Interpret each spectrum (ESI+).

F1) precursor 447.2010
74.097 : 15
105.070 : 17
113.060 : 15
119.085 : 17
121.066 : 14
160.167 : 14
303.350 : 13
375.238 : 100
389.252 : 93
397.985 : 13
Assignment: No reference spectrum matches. Formula: undetermined. Small ions: 119.085 C9H11+, 113.060 C6H9O2+, 105.070 C8H9+. tR 5.8 min.

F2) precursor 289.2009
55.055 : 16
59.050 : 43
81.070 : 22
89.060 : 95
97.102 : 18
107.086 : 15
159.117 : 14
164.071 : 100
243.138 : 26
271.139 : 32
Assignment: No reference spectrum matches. Formula: undetermined. Small ions: 97.102 C7H13+, 89.060 C4H9O2+, 81.070 C6H9+. Commonly read as 89.060 (polyethylene glycol unit), though other structures fit. tR 6.0 min.

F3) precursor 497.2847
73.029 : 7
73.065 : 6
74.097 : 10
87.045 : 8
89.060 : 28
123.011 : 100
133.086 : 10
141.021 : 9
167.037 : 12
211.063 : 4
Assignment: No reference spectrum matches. Formula: undetermined. Small ions: 133.086 C6H13O3+, 89.060 C4H9O2+, 87.045 C4H7O2+, 74.097 C4H12N+, 73.065 C4H9O+, 73.029 C3H5O2+. Commonly read as 89.060 (polyethylene glycol unit), though other structures fit. tR 6.3 min.

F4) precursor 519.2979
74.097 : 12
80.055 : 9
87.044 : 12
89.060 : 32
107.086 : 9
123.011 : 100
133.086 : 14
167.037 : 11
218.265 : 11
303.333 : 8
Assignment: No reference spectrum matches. Formula: undetermined. Small ions: 133.086 C6H13O3+, 107.086 C8H11+, 89.060 C4H9O2+, 87.044 C4H7O2+. Commonly read as 89.060 (polyethylene glycol unit), though other structures fit. tR 6.4 min.

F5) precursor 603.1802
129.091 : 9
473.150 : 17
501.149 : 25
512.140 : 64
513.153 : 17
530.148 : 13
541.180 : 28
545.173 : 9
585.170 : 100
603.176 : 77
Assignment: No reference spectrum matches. Formula: undetermined. Mass differences fit H2O to 585.170. tR 6.4 min.

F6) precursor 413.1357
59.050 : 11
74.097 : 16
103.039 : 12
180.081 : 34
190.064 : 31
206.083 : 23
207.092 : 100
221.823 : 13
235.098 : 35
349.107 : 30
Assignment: Tentatively O=C(O)c1cccc2[nH]c(=O)n(Cc3ccc(-c4ccccc4-c4nn[nH]n4)cc3)c12 (C22H16N6O3, [M+H]+). tR 5.9 min.
Ranked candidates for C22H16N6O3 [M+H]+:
O=C(O)c1cccc2[nH]c(=O)n(Cc3ccc(-c4ccccc4-c4nn[nH]n4)cc3)c12 (66%)
something else (34%)
Fragment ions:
59.050 C3H7O+
103.039 C4H7O3+
180.081 C13H10N+
207.092 C14H11N2+
235.098 C14H11N4+

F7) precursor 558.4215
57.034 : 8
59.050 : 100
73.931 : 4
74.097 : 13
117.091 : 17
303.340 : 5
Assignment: Likely PPG (9), CC(O)COC(C)COC(C)COC(C)COC(C)COC(C)COC(C)COC(C)COC(C)CO (C27H56O10, [M+NH4]+). Likely class: Organooxygen compounds. tR 7.8 min.
Ranked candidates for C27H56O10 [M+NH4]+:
PPG (9), CC(O)COC(C)COC(C)COC(C)COC(C)COC(C)COC(C)COC(C)COC(C)CO (85%)
something else (15%)
Fragment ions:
57.034 C3H5O+
59.050 C3H7O+
117.091 C6H13O2+

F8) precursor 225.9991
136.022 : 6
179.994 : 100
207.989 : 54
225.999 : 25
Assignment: Likely 2-(1,3-benzothiazol-2-ylsulfanyl)acetic acid, O=C(O)CSc1nc2ccccc2s1 (C9H7NO2S2, [M+H]+). Likely class: Benzothiazoles. tR 6.4 min.
Ranked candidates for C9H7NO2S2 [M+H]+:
2-(1,3-benzothiazol-2-ylsulfanyl)acetic acid, O=C(O)CSc1nc2ccccc2s1 (79%)
something else (21%)
Fragment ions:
136.022 C7H6NS+ from *c1nc2ccccc2s1
179.994 C8H6NS2+
207.989 C9H6NOS2+
225.999 precursor

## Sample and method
Source given for the study: environmental samples
MS platform: Q Exactive HF
Preparation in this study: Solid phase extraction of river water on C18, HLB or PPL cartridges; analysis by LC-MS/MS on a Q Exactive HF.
Run details: extract: C18 solid phase extraction; material: river water dissolved organic matter
Project: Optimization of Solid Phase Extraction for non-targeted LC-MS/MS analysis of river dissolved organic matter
